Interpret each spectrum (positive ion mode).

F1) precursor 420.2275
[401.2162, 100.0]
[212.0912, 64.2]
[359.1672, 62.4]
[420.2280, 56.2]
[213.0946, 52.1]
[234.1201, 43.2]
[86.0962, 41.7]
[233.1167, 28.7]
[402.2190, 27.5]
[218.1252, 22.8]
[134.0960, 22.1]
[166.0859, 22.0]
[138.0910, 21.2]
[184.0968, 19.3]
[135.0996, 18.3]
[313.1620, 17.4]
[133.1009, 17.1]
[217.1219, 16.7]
Fragments with one fitting formula: 138.0910 C8H12NO+, 134.0960 C9H12N+, 86.0962 C5H12N+. Often a marker: 86.0962 (leucine or isoleucine immonium); isomers are possible. No confident formula. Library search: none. It comes off at 4.7 min.

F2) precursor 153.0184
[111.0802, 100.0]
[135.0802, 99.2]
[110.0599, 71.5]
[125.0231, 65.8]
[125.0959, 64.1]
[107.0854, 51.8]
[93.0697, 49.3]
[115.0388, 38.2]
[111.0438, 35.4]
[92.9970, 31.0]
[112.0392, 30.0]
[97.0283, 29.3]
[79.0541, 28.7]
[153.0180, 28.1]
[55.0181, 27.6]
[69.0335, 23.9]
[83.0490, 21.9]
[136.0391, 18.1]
Losses from the precursor: CO to 125.0231, C2H4O2 to 92.9970. Assigned ions: 125.0231 C6H5O3+, 97.0283 C5H5O2+, 55.0181 C3H3O+. Ion formula C7H5O4+; adduct and structure open. Some main peaks are unassigned, so the spectrum may be mixed. It comes off at 5.1 min.

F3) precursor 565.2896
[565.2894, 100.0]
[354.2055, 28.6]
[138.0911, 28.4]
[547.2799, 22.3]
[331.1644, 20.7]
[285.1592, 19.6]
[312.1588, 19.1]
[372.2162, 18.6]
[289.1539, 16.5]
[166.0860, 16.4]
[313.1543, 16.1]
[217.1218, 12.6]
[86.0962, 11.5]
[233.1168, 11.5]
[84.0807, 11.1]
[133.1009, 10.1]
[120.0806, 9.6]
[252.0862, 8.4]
Losses from the precursor: H2O to 547.2799. Assigned ions: 354.2055 C22H28NO3+, 138.0911 C8H12NO+. Ion C32H41N2O7+, likely [M+H]+ of C32H40N2O7; structure open. It comes off at 5.2 min.
Ranked candidates for C32H40N2O7 [M+H]+: C=C1CC2CC=CC(=O)OC3C(C)C(CC=Cc4nc(co4)C4OCCC(CC(C1)O2)O4)OC(C(C)=CC#N)C3C 0.10; none of these 0.90

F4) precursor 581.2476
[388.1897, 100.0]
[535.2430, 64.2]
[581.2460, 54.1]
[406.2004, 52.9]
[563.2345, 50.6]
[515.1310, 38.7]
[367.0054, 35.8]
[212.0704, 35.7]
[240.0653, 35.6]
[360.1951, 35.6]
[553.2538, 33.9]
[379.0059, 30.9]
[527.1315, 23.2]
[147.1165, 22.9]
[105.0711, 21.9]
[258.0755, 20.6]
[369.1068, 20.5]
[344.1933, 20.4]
Losses from the precursor: CO to 553.2538, CH2O2 to 535.2430. Candidate ion formulas, none certain: C31H37N2O9+, score 0.81. The first would be C31H36N2O9 as [M+H]+. If C31H37N2O9+: fragment formulas: 535.2430 C30H35N2O7+, 406.2004 C25H28NO4+, 388.1897 C25H26NO3+. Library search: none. It comes off at 4.6 min.

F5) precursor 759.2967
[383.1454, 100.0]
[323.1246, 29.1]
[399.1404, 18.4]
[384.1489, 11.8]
Candidate ion formulas, none certain: C35H52O16P+, score 0.32. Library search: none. It comes off at 5.1 min.

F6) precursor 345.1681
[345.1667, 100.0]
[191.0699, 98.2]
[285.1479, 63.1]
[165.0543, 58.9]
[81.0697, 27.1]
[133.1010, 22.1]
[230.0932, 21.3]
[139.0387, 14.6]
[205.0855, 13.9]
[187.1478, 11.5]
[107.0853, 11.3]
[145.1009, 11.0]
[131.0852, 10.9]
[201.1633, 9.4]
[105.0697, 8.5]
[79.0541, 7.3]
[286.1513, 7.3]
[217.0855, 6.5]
Losses from the precursor: C2H4O2 to 285.1479. Fragments with one fitting formula: 145.1009 C11H13+, 139.0387 C7H7O3+, 131.0852 C10H11+, 107.0853 C8H11+, 81.0697 C6H9+. Candidate ion formulas, none certain: C20H25O5+, score 0.44. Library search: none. It comes off at 4.7 min.

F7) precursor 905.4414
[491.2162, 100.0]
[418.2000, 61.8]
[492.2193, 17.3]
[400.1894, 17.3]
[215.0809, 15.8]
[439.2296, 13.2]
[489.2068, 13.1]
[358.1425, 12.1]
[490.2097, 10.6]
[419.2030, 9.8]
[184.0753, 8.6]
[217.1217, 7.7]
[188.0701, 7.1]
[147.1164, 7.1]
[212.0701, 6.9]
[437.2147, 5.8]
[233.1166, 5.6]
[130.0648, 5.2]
Fragments with one fitting formula: 147.1164 C11H15+, 130.0648 C9H8N+. No confident formula. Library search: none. It comes off at 4.6 min.

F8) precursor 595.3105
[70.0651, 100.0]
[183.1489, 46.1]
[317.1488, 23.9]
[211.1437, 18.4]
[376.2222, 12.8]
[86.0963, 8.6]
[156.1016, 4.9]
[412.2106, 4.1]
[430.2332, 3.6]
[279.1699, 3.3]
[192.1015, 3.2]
Tentative composition C32H43N4O7+. This ion alone may not settle the call. It comes off at 5.0 min.

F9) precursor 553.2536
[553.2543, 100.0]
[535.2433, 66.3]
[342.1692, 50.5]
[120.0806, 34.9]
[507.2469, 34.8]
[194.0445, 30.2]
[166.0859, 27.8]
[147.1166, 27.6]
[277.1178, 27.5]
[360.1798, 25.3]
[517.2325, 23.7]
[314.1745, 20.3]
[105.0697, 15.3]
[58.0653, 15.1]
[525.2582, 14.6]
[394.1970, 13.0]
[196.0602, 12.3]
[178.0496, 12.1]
Losses from the precursor: H2O to 535.2433, CO to 525.2582, 2 H2O to 517.2325. Fragments: 535.2433 C30H35N2O7+, 507.2469 C29H35N2O6+, 342.1692 C20H24NO4+, 120.0806 C8H10N+. Ion C30H37N2O8+, likely [M+H]+ of C30H36N2O8; structure open. It comes off at 4.5 min.

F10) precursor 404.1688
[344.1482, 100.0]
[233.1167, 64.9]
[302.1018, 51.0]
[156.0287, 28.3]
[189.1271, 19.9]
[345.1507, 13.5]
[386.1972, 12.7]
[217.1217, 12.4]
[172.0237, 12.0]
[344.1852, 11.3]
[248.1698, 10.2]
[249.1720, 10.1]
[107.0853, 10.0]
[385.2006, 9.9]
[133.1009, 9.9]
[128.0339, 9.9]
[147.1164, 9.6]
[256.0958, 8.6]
Losses from the precursor: C2H4O2 to 344.1482. Ion C21H26NO7+, likely [M+H]+ of C21H25NO7; structure open. This scan alone may not settle the call. It comes off at 4.8 min.

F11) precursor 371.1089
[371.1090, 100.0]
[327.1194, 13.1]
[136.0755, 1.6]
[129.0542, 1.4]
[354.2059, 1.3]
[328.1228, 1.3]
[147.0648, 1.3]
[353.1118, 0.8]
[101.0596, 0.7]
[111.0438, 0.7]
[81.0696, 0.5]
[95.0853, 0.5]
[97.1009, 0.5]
Losses from the precursor: CO2 to 327.1194. Ion C18H20NaO7+, likely [M+Na]+ of C18H20O7; structure open. This scan alone may not settle the call. It comes off at 4.7 min.

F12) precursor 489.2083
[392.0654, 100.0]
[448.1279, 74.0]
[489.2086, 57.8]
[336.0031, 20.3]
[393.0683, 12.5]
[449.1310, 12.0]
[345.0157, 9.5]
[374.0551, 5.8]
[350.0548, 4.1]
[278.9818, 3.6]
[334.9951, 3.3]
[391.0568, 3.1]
Tentative composition C24H34NaO9+. This ion alone may not settle the call. Some main peaks are unassigned, so the spectrum may be mixed. It comes off at 4.9 min.

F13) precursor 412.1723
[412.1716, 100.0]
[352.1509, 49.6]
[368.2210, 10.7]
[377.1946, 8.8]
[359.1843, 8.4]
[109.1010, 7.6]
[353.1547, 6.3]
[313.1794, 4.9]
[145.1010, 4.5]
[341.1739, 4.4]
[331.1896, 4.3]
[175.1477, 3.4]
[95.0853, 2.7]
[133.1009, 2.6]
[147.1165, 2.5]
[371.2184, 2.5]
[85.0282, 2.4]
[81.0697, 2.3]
Losses from the precursor: C2H4O2 to 352.1509. Ion C21H27NNaO6+, likely [M+Na]+ of C21H27NO6; structure open. This ion alone may not settle the call. It comes off at 4.9 min.

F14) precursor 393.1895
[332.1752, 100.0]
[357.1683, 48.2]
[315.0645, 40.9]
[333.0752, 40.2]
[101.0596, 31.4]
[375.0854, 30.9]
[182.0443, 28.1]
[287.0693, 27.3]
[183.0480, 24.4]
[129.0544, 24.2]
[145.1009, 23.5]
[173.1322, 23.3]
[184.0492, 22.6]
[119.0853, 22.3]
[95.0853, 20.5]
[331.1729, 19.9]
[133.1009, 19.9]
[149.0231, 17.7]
Losses from the precursor: 2 H2O to 357.1683. Assigned ions: 357.1683 C21H25O5+, 173.1322 C13H17+, 145.1009 C11H13+, 129.0544 C6H9O3+, 119.0853 C9H11+, 101.0596 C5H9O2+. Tentative composition C21H29O7+. It comes off at 4.9 min.

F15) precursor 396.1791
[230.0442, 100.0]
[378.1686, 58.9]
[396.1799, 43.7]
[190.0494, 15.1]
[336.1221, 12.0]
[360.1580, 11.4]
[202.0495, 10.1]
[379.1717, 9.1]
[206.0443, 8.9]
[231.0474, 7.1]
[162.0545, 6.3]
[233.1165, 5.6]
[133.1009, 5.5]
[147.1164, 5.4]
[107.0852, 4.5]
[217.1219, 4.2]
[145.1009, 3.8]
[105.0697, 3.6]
Losses from the precursor: H2O to 378.1686, 2 H2O to 360.1580. Fragment formulas: 378.1686 C23H24NO4+, 230.0442 C12H8NO4+. Ion C23H26NO5+, likely [M+H]+ of C23H25NO5; structure open. It comes off at 4.8 min.

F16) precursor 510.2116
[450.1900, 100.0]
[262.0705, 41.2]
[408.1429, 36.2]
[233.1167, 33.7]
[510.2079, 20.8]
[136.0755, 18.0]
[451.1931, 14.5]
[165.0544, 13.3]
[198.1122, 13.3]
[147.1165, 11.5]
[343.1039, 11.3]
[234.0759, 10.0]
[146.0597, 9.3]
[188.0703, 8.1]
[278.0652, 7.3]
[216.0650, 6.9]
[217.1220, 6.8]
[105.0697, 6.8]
Losses from the precursor: C2H4O2 to 450.1900. Tentative composition C28H32NO8+. It comes off at 5.2 min.

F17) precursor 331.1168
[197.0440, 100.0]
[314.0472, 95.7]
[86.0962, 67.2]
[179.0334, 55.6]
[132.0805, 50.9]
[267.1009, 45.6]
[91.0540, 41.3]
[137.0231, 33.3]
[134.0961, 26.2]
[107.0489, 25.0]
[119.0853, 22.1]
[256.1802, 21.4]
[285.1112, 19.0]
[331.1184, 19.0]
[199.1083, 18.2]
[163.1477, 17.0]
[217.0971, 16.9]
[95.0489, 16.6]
Losses from the precursor: CH2O2 to 285.1112, CH2O2 + H2O to 267.1009. Fragments with one fitting formula: 134.0961 C9H12N+, 132.0805 C9H10N+, 107.0489 C7H7O+, 91.0540 C7H7+, 86.0962 C5H12N+. Often a marker: 91.0540 (benzyl or tropylium), 86.0962 (leucine or isoleucine immonium); isomers are possible. No confident formula. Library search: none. It comes off at 4.7 min.

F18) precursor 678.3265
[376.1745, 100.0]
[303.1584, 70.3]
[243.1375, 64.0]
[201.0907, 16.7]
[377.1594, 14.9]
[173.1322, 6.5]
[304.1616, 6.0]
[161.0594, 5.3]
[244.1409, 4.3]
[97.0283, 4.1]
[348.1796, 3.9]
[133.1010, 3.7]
Fragments with one fitting formula: 173.1322 C13H17+. Candidate ion formulas, none certain: C38H48NO10+, score 0.40. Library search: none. It comes off at 5.1 min.

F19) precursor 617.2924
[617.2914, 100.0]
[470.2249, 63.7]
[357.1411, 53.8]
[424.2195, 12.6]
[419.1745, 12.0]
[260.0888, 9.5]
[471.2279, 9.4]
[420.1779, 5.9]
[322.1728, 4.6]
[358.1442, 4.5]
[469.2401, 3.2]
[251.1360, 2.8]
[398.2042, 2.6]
Main product ions: 470.2249 C23H33N3NaO6+, 469.2401 C23H34N4NaO5+, 424.2195 C22H31N3NaO4+, 357.1411 C17H22N2NaO5+, 322.1728 C14H25N3NaO4+, 260.0888 C12H15NNaO4+. Tentative composition C32H42N4NaO7+. It comes off at 5.0 min.

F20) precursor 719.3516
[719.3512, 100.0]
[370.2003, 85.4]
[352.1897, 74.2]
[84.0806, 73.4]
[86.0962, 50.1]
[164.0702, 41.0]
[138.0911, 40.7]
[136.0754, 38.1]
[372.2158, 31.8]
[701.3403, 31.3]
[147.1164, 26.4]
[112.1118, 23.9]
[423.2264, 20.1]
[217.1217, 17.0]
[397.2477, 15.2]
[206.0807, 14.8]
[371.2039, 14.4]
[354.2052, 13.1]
Losses from the precursor: H2O to 701.3403. Candidate ion formulas, none certain: C40H51N2O10+, score 0.54. The first would be C40H50N2O10 as [M+H]+. If C40H51N2O10+: assigned ions: 370.2003 C22H28NO4+, 352.1897 C22H26NO3+, 84.0806 C5H10N+. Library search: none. It comes off at 4.7 min.

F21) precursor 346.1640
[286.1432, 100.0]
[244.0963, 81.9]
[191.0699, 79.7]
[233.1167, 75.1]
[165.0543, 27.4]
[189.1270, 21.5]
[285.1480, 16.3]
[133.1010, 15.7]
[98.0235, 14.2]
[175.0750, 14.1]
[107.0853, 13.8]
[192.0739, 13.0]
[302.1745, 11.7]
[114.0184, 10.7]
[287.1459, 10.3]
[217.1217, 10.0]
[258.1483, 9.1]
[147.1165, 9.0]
Losses from the precursor: CO2 to 302.1745, C2H4O2 to 286.1432, C5H7NO3 to 217.1217. Assigned ions: 286.1432 C17H20NO3+, 244.0963 C14H14NO3+. Ion C19H24NO5+, likely [M+H]+ of C19H23NO5; structure open. It comes off at 4.8 min.

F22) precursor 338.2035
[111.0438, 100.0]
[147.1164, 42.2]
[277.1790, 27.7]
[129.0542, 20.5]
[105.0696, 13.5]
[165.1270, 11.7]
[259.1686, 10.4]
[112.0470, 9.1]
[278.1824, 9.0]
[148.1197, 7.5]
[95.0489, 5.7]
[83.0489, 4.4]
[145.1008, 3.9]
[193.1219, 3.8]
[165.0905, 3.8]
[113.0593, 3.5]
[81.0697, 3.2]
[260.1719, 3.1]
Ion C19H29O5+, likely [M+H]+ of C19H28O5; structure open. What was isolated is the M+1 isotope of that ion. It comes off at 4.8 min.

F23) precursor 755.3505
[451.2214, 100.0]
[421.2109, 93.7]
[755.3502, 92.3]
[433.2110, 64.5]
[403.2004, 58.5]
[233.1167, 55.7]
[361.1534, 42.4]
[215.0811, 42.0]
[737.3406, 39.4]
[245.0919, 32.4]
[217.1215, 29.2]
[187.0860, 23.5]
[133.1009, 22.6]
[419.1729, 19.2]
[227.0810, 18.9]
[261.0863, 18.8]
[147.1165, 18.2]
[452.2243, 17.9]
Losses from the precursor: H2O to 737.3406. Candidate ion formulas, none certain: C41H50F3N2O8+, score 0.87. The first would be C41H49F3N2O8 as [M+H]+. If C41H50F3N2O8+: fragments: 433.2110 C26H29N2O4+, 421.2109 C25H29N2O4+, 403.2004 C25H27N2O3+. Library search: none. It comes off at 4.8 min.

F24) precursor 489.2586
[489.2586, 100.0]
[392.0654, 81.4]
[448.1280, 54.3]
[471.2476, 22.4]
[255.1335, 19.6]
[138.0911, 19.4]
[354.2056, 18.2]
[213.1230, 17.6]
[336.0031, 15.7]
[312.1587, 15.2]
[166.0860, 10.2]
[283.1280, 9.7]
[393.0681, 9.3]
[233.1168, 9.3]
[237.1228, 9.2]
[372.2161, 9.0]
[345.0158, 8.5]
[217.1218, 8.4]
Losses from the precursor: H2O to 471.2476. Fragments with one fitting formula: 138.0911 C8H12NO+. No confident formula. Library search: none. It comes off at 4.5 min.

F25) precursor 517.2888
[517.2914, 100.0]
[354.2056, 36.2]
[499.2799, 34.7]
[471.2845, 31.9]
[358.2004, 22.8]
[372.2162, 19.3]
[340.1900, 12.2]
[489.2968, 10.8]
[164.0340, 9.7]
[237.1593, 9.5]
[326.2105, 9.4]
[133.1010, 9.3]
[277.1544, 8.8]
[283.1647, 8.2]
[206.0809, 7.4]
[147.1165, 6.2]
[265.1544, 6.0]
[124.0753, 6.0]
Losses from the precursor: CH2O2 to 471.2845. Candidate ion formulas, none certain: C28H41N2O7+, score 0.88. The first would be C28H40N2O7 as [M+H]+. If C28H41N2O7+: peaks explained: 499.2799 C28H39N2O6+, 471.2845 C27H39N2O5+, 354.2056 C22H28NO3+. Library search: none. It comes off at 5.1 min.

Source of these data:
Sample origin: Alternaria
Instrument: Q Exactive
Preparation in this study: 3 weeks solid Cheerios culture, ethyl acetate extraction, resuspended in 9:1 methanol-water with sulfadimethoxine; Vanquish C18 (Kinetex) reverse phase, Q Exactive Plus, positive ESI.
Extract: ethyl acetate
Method: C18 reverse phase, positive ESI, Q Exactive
Material: fungal culture extract
Time: 3 weeks
Dataset: Chemical and Genetic Fungal Diversity
